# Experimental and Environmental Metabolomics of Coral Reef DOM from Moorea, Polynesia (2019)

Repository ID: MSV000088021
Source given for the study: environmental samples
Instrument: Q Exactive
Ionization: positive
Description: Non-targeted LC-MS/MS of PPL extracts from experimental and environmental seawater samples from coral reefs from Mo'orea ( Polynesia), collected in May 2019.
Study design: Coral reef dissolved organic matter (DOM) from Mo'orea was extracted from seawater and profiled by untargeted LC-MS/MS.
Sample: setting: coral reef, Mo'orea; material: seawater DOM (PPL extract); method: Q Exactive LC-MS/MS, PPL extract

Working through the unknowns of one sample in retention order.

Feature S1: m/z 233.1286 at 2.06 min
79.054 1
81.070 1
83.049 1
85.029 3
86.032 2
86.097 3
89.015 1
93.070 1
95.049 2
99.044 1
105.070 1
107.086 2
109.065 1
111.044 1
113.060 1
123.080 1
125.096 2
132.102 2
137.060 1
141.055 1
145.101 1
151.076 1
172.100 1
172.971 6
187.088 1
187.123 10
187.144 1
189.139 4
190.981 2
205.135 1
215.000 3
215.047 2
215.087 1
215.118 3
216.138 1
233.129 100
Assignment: Tentative composition C13H17N2O2+.
Candidates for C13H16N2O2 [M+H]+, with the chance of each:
  Mofebutazone, CCCCC1C(=O)NN(c2ccccc2)C1=O 0.23
  Pirmagrel, O=C(O)CCCCCc1cccc2cncn12 0.04
  none of these 0.73
Peaks:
  79.054 C6H7+
  81.070 C6H9+
  83.049 C5H7O+
  85.029 C4H5O2+
  86.097 C5H12N+
  93.070 C7H9+
  95.049 C6H7O+
  99.044 C5H7O2+
  105.070 C8H9+
  107.086 C8H11+
  109.065 C7H9O+
  111.044 C6H7O2+
  113.060 C6H9O2+
  123.080 C8H11O+
  125.096 C8H13O+
  137.060 C8H9O2+ loss of C5H8N2
  145.101 C11H13+ loss of C2H4N2O2
  151.076 C9H11O2+ loss of C4H6N2
  187.123 C12H15N2+ loss of CH2O2
  189.139 C12H17N2+ loss of CO2
  215.118 C13H15N2O+ loss of H2O
  233.129 C13H17N2O2+ precursor

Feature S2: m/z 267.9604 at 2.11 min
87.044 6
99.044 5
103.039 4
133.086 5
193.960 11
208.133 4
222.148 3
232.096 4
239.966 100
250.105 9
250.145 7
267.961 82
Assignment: Likely formula C10H6BrNO3 ([M+H]+, ion C10H7BrNO3+).
Peaks:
  193.960 C8H5BrN+ loss of C2H2O3
  239.966 C9H7BrNO2+ loss of CO
  267.961 C10H7BrNO3+ precursor

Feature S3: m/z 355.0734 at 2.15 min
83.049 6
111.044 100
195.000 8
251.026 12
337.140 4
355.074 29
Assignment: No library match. Candidate ion formulas, none certain: C19H16O5P+ (score 0.62, explains 61%); C20H16ClO4+ (score 0.19, explains 61%). Assuming C19H16O5P+: fragments: 111.044 C6H7O2+, 83.049 C5H7O+.

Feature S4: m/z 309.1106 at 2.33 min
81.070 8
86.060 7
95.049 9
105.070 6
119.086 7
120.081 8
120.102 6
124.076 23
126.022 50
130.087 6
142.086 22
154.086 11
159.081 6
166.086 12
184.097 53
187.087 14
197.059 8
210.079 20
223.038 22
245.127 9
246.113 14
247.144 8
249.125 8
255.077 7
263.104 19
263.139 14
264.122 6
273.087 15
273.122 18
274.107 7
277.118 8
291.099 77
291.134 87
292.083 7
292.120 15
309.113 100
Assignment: Likely metal adduct ion.

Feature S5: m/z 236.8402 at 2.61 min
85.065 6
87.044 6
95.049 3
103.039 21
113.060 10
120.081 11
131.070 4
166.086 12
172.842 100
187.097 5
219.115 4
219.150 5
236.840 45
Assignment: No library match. Formula: undetermined.

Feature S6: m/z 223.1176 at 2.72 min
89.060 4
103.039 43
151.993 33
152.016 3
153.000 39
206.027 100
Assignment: The ion is C9H19O6+. A better scan would help confirm this. Much of the strong signal is not assigned to this ion.

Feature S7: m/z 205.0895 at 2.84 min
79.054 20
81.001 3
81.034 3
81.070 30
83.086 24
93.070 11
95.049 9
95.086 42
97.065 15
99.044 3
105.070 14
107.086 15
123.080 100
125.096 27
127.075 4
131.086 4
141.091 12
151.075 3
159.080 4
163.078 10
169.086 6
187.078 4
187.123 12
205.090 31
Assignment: Tentative composition C9H17O3S+.
Peaks:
  79.054 C6H7+
  81.070 C6H9+
  83.086 C6H11+
  93.070 C7H9+
  95.049 C6H7O+
  95.086 C7H11+
  97.065 C6H9O+
  105.070 C8H9+
  107.086 C8H11+ loss of CH6O3S
  123.080 C8H11O+ loss of CH6O2S
  125.096 C8H13O+ loss of CH4O2S
  127.075 C7H11O2+ loss of C2H6OS
  141.091 C8H13O2+ loss of CH4OS
  163.078 C7H15O2S+ loss of C2H2O
  169.086 C9H13O3+ loss of H4S
  205.090 C9H17O3S+ precursor

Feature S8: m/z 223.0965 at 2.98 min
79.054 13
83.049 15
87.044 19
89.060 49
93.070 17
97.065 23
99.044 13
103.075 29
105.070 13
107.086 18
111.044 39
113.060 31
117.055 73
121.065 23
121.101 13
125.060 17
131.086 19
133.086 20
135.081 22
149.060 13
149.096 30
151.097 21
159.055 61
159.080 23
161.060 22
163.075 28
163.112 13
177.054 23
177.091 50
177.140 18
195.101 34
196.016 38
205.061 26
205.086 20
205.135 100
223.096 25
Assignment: Likely formula C12H14O4 ([M+H]+, ion C12H15O4+).
Peaks:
  79.054 C6H7+
  83.049 C5H7O+
  87.044 C4H7O2+
  89.060 C4H9O2+
  93.070 C7H9+
  97.065 C6H9O+
  99.044 C5H7O2+
  103.075 C5H11O2+
  105.070 C8H9+
  107.086 C8H11+
  111.044 C6H7O2+
  113.060 C6H9O2+
  117.055 C5H9O3+
  121.065 C8H9O+
  125.060 C7H9O2+ loss of C5H6O2
  131.086 C10H11+ loss of C2H4O4
  135.081 C9H11O+ loss of C3H4O3
  149.060 C9H9O2+ loss of C3H6O2
  149.096 C10H13O+ loss of C2H2O3
  159.080 C11H11O+ loss of CH2O2 + H2O
  161.060 C10H9O2+ loss of C2H6O2
  163.075 C10H11O2+ loss of C2H4O2
  177.054 C10H9O3+ loss of C2H6O
  177.091 C11H13O2+ loss of CH2O2
  195.101 C11H15O3+ loss of CO
  205.086 C12H13O3+ loss of H2O
  223.096 C12H15O4+ precursor

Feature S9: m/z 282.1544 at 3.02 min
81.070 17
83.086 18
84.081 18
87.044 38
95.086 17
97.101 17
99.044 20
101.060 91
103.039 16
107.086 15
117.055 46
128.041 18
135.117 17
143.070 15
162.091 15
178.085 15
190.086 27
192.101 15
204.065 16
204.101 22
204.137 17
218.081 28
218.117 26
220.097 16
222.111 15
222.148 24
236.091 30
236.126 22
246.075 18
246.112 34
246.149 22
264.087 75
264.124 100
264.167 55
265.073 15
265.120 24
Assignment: The ion is C11H24NO7+. A better scan would help confirm this.

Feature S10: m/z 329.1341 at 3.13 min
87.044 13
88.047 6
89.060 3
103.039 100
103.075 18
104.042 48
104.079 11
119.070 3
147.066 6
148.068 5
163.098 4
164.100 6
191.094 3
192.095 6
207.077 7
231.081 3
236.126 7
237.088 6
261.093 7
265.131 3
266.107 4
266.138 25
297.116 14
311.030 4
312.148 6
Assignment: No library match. Formula: undetermined. Fragments with one fitting formula: 147.066 C7H7N4+, 103.075 C5H11O2+, 103.039 C4H7O3+, 87.044 C4H7O2+.

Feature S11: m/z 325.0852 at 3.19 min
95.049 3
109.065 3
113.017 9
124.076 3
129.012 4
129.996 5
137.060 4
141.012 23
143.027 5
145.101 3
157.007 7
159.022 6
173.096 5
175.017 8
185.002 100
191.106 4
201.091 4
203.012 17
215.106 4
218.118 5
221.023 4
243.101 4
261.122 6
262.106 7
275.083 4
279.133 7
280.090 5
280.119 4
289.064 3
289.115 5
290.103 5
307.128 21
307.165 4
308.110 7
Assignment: Tentative composition C14H17N2O5S+.
Peaks:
  113.017 C4H5N2S+
  129.996 C4H4NO2S+
  141.012 C5H5N2OS+
  143.027 C5H7N2OS+
  157.007 C5H5N2O2S+
  173.096 C12H13O+
  185.002 C6H5N2O3S+
  203.012 C6H7N2O4S+
  218.118 C13H16NO2+
  221.023 C6H9N2O5S+

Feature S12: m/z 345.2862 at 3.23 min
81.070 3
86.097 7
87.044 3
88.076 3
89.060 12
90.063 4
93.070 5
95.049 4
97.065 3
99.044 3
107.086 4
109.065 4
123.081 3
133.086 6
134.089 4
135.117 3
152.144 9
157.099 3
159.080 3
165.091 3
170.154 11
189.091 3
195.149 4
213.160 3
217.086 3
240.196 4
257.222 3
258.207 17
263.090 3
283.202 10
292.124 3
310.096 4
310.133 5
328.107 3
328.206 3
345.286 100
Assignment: Tentative composition C17H37N4O3+. Another ion of the same compound would help confirm this.
Peaks:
  81.070 C6H9+
  86.097 C5H12N+
  87.044 C4H7O2+
  88.076 C4H10NO+
  93.070 C7H9+
  95.049 C6H7O+
  97.065 C6H9O+
  99.044 C5H7O2+
  107.086 C8H11+
  109.065 C7H9O+
  123.081 C8H11O+
  135.117 C10H15+
  152.144 C10H18N+
  159.080 C11H11O+
  165.091 C10H13O2+
  170.154 C10H20NO+
  189.091 C12H13O2+
  213.160 C11H21N2O2+
  240.196 C14H26NO2+
  257.222 C14H29N2O2+ loss of C3H8N2O
  258.207 C14H28NO3+ loss of C3H9N3
  345.286 C17H37N4O3+ precursor

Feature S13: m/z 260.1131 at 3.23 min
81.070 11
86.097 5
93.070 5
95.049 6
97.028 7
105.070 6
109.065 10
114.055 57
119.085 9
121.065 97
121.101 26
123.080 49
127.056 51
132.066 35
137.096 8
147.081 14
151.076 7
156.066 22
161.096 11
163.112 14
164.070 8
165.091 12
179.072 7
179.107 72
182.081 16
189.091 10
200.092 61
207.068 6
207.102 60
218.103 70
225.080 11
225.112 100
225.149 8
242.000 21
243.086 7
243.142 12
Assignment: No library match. Formula: undetermined. Neutral losses: C2H2O to 218.103, C2H4O2 to 200.092, C6H10O4 to 114.055. Fragments with one fitting formula: 156.066 C7H10NO3+, 151.076 C9H11O2+, 132.066 C5H10NO3+, 123.080 C8H11O+, 121.065 C8H9O+, 114.055 C5H8NO2+, 109.065 C7H9O+, 97.028 C5H5O2+, 95.049 C6H7O+, 93.070 C7H9+, 86.097 C5H12N+, 81.070 C6H9+.

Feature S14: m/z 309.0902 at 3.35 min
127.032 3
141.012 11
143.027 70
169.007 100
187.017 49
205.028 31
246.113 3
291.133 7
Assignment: Likely formula C14H16N2O4S ([M+H]+, ion C14H17N2O4S+).
Peaks:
  141.012 C5H5N2OS+
  143.027 C5H7N2OS+
  169.007 C6H5N2O2S+
  187.017 C6H7N2O3S+
  205.028 C6H9N2O4S+

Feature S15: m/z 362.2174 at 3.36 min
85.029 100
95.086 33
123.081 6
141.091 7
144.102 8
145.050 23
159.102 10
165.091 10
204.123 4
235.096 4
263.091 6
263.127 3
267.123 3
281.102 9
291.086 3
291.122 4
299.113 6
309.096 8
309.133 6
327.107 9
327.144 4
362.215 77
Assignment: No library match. Candidate ion formulas, none certain: C17H32NO7+ (score 0.46, explains 61%). Fragments with one fitting formula: 159.102 C8H15O3+, 145.050 C6H9O4+, 144.102 C7H14NO2+, 141.091 C8H13O2+, 123.081 C8H11O+, 95.086 C7H11+, 85.029 C4H5O2+.

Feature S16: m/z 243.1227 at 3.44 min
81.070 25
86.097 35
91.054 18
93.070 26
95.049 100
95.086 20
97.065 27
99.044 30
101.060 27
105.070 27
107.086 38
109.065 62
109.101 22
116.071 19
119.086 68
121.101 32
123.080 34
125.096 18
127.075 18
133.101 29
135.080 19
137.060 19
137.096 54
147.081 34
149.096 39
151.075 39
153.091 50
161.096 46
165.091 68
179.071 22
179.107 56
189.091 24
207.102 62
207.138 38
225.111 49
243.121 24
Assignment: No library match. Formula: undetermined. Neutral losses: H2O to 225.111, 2 H2O to 207.102, CH2O2 + H2O to 179.107, C6H10O4 to 97.065. Fragments with one fitting formula: 165.091 C10H13O2+, 153.091 C9H13O2+, 151.075 C9H11O2+, 149.096 C10H13O+, 137.096 C9H13O+, 137.060 C8H9O2+, 135.080 C9H11O+, 133.101 C10H13+, 127.075 C7H11O2+, 125.096 C8H13O+, 123.080 C8H11O+, 119.086 C9H11+, 109.101 C8H13+, 109.065 C7H9O+, 107.086 C8H11+, 105.070 C8H9+, 101.060 C5H9O2+, 99.044 C5H7O2+, 97.065 C6H9O+, 95.086 C7H11+, 95.049 C6H7O+, 93.070 C7H9+, 91.054 C7H7+, 86.097 C5H12N+, 81.070 C6H9+.
